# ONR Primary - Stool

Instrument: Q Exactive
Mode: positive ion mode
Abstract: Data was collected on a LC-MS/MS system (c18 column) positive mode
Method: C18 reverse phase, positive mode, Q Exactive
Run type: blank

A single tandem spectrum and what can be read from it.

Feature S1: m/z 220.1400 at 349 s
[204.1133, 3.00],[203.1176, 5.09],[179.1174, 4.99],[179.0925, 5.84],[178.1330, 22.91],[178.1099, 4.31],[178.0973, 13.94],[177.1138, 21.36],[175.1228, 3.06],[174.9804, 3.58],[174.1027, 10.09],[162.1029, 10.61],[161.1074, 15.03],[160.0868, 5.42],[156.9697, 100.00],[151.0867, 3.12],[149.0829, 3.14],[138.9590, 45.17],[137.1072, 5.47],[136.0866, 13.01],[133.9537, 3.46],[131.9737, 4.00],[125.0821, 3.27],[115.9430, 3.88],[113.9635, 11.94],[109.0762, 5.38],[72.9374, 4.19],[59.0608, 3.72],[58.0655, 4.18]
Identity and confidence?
No annotation.
